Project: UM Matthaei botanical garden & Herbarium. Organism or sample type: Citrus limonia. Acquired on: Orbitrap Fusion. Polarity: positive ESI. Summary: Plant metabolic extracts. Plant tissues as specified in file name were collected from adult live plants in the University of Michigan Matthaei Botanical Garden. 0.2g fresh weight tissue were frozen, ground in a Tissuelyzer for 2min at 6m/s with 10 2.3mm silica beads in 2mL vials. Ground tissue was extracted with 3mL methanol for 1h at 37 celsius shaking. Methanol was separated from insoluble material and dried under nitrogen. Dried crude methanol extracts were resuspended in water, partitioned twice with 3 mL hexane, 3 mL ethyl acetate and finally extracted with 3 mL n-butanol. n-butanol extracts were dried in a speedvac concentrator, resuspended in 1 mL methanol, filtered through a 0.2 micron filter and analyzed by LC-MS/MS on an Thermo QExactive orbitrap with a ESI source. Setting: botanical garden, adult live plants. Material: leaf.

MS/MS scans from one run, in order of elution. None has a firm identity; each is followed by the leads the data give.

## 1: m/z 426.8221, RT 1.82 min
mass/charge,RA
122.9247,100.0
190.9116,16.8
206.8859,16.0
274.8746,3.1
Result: Likely inorganic or metal-containing ion. (p = 0.80)

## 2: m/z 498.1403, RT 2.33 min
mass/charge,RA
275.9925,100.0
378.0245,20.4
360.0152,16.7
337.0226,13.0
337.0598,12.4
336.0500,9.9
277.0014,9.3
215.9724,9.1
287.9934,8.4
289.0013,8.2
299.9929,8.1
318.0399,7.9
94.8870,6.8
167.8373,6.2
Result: Reads as iron adduct ion (FeC18H34O12+). (p = 0.76)

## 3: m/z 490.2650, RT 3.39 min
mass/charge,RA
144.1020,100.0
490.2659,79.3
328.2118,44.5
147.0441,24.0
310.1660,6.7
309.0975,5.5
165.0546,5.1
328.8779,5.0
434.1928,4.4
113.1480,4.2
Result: Neutral losses: C6H10O5 to 328.2118. Ion formula probably C23H40NO10+. This scan alone may not settle the call. (p = 0.73)

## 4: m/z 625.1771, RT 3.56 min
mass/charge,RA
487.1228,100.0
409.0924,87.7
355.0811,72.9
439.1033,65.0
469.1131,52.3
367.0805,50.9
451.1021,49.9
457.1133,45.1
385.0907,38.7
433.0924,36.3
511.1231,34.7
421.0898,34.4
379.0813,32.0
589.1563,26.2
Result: Neutral losses: 2 H2O to 589.1563. Ion formula C28H33O16+; adduct and structure open.

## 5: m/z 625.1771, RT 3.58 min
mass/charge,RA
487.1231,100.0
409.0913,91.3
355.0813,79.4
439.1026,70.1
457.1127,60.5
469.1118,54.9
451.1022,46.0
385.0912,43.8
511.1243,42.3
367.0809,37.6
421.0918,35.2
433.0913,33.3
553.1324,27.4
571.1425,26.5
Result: Fragment formulas: 487.1231 C24H23O11+, 457.1127 C23H21O10+, 355.0813 C19H15O7+. Ion formula C28H33O16+; adduct and structure open.

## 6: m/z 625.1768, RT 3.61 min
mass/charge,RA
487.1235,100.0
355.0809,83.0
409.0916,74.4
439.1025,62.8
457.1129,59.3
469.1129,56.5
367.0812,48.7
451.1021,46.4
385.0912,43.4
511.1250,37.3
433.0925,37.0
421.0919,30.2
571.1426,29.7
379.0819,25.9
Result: Ion formula C28H33O16+; adduct and structure open.

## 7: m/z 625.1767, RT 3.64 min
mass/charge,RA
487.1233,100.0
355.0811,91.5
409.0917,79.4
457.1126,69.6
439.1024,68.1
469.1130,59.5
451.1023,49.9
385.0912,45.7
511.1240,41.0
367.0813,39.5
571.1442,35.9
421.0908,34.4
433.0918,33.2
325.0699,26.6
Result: Neutral losses: 3 H2O to 571.1442. Ion formula C28H33O16+; adduct and structure open. (p = 1.00)

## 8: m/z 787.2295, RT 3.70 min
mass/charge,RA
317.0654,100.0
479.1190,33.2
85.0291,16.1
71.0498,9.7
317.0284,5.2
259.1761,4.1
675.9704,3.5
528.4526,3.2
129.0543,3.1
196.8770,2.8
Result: [M+H]+ of C34H42O21; a weak lead is COc1cc(-c2oc3cc(OC4OC(COC5OC(C)C(O)C(O)C5O)C(O)C(O)C4O)cc(O)c3c(=O)c2OC2OC(CO)C(O)C(O)C2O)ccc1O or something close to it. Likely class: Flavonoids. (p = 0.53).
Candidates for C34H42O21 [M+H]+, with the chance of each: COc1cc(-c2oc3cc(OC4OC(CO)C(O)C(O)C4O)cc(O)c3c(=O)c2OC2OC(COC3OC(C)C(O)C(O)C3O)C(O)C(O)C2O)ccc1O 0.12; COc1cc(-c2oc3cc(OC4OC(CO)C(O)C(O)C4O)cc(O)c3c(=O)c2OC2OC(CO)C(O)C(O)C2OC2OC(C)C(O)C(O)C2O)ccc1O 0.06; COc1cc(-c2oc3cc(OC4OC(COC5OC(C)C(O)C(O)C5O)C(O)C(O)C4O)cc(O)c3c(=O)c2OC2OC(CO)C(O)C(O)C2O)ccc1O 0.05; COc1ccc(-c2oc3cc(OC4OC(CO)C(O)C(O)C4O)cc(O)c3c(=O)c2OC2OC(COC3OC(C)C(O)C(O)C3O)C(O)C(O)C2O)cc1O 0.05; other 0.72

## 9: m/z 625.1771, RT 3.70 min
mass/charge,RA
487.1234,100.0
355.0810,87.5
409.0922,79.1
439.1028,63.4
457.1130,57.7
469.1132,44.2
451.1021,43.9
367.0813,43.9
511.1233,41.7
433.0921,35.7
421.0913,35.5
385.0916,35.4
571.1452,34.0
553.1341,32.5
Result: Neutral losses: 3 H2O to 571.1452. Fragment formulas: 487.1234 C24H23O11+, 457.1130 C23H21O10+, 355.0810 C19H15O7+. Ion formula C28H33O16+; adduct and structure open. (p = 1.00)

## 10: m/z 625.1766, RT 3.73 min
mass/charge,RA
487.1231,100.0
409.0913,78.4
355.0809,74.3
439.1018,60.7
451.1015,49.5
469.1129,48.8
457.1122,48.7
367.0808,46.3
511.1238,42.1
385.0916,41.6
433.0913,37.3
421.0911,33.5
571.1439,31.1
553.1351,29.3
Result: Ion formula C28H33O16+; adduct and structure open. (p = 1.00)

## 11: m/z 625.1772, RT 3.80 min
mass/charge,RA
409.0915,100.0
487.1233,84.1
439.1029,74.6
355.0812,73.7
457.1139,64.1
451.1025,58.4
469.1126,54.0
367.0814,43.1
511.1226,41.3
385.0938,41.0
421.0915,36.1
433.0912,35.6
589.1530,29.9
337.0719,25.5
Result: Ion formula C28H33O16+; adduct and structure open.

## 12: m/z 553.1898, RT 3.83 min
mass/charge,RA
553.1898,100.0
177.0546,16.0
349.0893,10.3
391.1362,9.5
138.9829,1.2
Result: Neutral losses: C6H10O5 to 391.1362. Fragment formulas: 391.1362 C18H24NaO8+, 349.0893 C15H18NaO8+, 177.0546 C10H9O3+. Ion formula probably C24H34NaO13+. (p = 0.88)

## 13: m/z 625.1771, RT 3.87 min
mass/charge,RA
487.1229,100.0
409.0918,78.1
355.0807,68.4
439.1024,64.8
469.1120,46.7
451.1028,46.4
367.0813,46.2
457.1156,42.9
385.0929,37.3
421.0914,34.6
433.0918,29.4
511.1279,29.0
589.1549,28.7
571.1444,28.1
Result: Ion formula C28H33O16+; adduct and structure open.

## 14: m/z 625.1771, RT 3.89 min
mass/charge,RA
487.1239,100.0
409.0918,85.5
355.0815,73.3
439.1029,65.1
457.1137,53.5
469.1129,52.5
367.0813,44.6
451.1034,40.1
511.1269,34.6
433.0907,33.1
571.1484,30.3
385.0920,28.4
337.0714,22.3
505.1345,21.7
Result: Fragments: 487.1239 C24H23O11+, 457.1137 C23H21O10+, 385.0920 C20H17O8+, 367.0813 C20H15O7+, 355.0815 C19H15O7+, 337.0714 C19H13O6+. Ion formula C28H33O16+; adduct and structure open.

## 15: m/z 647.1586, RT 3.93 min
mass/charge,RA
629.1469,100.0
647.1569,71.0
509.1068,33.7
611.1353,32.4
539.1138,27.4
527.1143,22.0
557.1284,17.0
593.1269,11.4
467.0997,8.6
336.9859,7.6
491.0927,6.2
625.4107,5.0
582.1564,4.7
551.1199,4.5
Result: Neutral losses: 3 H2O to 593.1269. Assigned ions: 629.1469 C28H30NaO15+, 336.9859 C4H10NaO16+. [M+Na]+ of C28H32O16; a weak lead is COc1ccc(-c2cc(=O)c3c(O)c(C4OC(CO)C(O)C(O)C4O)c(O)c(C4OC(CO)C(O)C(O)C4O)c3o2)cc1O or something close to it. (p = 0.51).
Candidates for C28H32O16 [M+Na]+, with the chance of each: 3,8-Di-C-glucopyranosyldiosmetin, COc1ccc(-c2oc3c(C4OC(CO)C(O)C(O)C4O)c(O)cc(O)c3c(=O)c2C2OC(CO)C(O)C(O)C2O)cc1O 0.19; COc1cc(-c2cc(=O)c3c(O)c(C4OC(CO)C(O)C(O)C4O)c(O)c(C4OC(CO)C(O)C(O)C4O)c3o2)ccc1O 0.10; COc1ccc(-c2cc(=O)c3c(O)c(C4OC(CO)C(O)C(O)C4O)c(O)c(C4OC(CO)C(O)C(O)C4O)c3o2)cc1O 0.10; COc1ccc(-c2oc3c(C4OC(CO)C(O)C(O)C4O)c(O)c(C4OC(CO)C(O)C(O)C4O)c(O)c3c(=O)c2O)cc1 0.04; other 0.57

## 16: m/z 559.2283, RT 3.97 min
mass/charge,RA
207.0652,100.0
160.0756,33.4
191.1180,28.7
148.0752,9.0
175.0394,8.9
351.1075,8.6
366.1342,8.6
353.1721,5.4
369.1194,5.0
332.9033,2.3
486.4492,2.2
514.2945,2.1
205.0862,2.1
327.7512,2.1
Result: Main product ions: 351.1075 C17H19O8+, 207.0652 C11H11O4+, 191.1180 C11H15N2O+, 175.0394 C10H7O3+, 160.0756 C10H10NO+, 148.0752 C9H10NO+. C28H35N2O10+; most likely C28H34N2O10 as [M+H]+. No structure assigned. (p = 0.79).
Candidates for C28H34N2O10 [M+H]+, with the chance of each: CNCCc1c[nH]c2ccc(OC3OC(COC(=O)C=Cc4cc(OC)c(O)c(OC)c4)C(O)C(O)C3O)cc12 (in silico) 0.16; other 0.84

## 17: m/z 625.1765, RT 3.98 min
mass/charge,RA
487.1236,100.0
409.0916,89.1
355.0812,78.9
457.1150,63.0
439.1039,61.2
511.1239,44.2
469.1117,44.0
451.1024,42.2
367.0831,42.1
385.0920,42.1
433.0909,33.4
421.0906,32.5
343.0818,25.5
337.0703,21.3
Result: Ion formula C28H33O16+; adduct and structure open.

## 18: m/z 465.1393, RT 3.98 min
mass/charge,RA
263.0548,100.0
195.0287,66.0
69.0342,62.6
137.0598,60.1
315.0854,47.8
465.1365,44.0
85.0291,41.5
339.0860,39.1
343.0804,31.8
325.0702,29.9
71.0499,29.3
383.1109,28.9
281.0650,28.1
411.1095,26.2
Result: [M+H]+ of C22H24O11; a weak lead is COc1cc(C2Oc3cc(O)cc(O)c3C(=O)C2OC2OC(C)C(O)C(O)C2O)ccc1O or something close to it. Likely class: Flavonoids. (p = 0.50)

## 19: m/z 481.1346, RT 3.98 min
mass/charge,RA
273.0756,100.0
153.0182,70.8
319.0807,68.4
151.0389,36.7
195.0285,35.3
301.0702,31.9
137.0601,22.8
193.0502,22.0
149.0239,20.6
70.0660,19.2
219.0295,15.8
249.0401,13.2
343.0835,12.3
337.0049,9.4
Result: Neutral losses: C6H12O6 to 301.0702. Low-mass fragments fit 137.0601 C8H9O2+.

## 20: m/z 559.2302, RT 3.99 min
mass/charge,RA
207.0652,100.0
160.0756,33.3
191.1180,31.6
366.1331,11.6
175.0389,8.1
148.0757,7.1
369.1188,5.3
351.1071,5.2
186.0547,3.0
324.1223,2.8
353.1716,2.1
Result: C28H35N2O10+; most likely C28H34N2O10 as [M+H]+. No structure assigned. (p = 0.80).
Candidates for C28H34N2O10 [M+H]+, with the chance of each: CNCCc1c[nH]c2ccc(OC3OC(COC(=O)C=Cc4cc(OC)c(O)c(OC)c4)C(O)C(O)C3O)cc12 (in silico) 0.16; other 0.84

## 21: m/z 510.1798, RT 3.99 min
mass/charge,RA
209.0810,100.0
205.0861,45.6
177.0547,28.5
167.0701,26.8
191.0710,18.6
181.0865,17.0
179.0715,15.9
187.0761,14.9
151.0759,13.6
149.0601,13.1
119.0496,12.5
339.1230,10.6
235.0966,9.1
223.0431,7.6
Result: Ion formula probably C24H32NO9S+. (p = 0.79)

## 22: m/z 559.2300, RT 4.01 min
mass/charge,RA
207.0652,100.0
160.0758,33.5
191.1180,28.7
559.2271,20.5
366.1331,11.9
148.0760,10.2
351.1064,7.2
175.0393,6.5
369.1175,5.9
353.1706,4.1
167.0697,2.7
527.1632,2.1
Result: C28H35N2O10+; most likely C28H34N2O10 as [M+H]+. No structure assigned. (p = 0.80).
Candidates for C28H34N2O10 [M+H]+, with the chance of each: CNCCc1c[nH]c2ccc(OC3OC(COC(=O)C=Cc4cc(OC)c(O)c(OC)c4)C(O)C(O)C3O)cc12 (in silico) 0.16; other 0.84

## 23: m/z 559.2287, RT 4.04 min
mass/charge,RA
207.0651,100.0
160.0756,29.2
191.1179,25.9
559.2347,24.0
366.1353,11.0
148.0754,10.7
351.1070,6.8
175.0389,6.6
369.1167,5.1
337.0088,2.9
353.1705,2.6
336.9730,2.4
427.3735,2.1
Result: C28H35N2O10+; most likely C28H34N2O10 as [M+H]+. No structure assigned. (p = 0.80).
Candidates for C28H34N2O10 [M+H]+, with the chance of each: CNCCc1c[nH]c2ccc(OC3OC(COC(=O)C=Cc4cc(OC)c(O)c(OC)c4)C(O)C(O)C3O)cc12 (in silico) 0.16; other 0.84

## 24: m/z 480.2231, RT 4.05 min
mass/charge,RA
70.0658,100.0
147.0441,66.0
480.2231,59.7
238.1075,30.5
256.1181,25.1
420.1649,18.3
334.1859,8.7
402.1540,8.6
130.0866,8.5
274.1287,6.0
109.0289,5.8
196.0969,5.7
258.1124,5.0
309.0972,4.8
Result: Ion formula probably C24H34NO9+. (p = 0.51)

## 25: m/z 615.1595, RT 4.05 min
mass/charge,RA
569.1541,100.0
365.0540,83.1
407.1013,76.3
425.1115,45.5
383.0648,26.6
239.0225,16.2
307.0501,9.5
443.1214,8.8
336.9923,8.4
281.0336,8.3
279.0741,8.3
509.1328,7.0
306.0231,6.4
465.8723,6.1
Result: Neutral losses: CH2O2 to 569.1541. Candidate ion formulas, none certain: C26H32ClN2O13+ 0.23.

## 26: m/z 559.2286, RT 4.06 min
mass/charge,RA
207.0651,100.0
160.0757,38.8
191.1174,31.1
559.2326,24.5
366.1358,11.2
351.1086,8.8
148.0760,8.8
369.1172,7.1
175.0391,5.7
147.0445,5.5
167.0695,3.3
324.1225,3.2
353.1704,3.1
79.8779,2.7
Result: C28H35N2O10+; most likely C28H34N2O10 as [M+H]+. No structure assigned. (p = 0.79).
Candidates for C28H34N2O10 [M+H]+, with the chance of each: CNCCc1c[nH]c2ccc(OC3OC(COC(=O)C=Cc4cc(OC)c(O)c(OC)c4)C(O)C(O)C3O)cc12 (in silico) 0.16; other 0.84

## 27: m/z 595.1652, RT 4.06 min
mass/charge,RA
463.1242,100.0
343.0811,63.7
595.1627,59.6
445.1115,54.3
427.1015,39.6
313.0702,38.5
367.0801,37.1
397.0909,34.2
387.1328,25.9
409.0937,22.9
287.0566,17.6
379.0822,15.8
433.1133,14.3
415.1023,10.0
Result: Neutral losses: C5H8O4 to 463.1242, C6H10O5 to 433.1133, C6H12O6 to 415.1023.

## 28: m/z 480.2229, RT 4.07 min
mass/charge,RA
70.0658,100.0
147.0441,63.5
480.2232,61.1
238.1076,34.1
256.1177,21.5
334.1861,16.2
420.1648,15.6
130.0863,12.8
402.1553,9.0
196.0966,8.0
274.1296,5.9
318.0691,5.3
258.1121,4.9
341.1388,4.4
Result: Ion formula probably C24H34NO9+. (p = 0.51)

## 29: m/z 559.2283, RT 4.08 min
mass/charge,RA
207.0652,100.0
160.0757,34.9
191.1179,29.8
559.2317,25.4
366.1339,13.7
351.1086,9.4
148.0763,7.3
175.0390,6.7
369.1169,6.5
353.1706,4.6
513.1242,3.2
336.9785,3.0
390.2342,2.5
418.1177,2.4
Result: C28H35N2O10+; most likely C28H34N2O10 as [M+H]+. No structure assigned. (p = 0.79).
Candidates for C28H34N2O10 [M+H]+, with the chance of each: CNCCc1c[nH]c2ccc(OC3OC(COC(=O)C=Cc4cc(OC)c(O)c(OC)c4)C(O)C(O)C3O)cc12 (in silico) 0.16; other 0.84
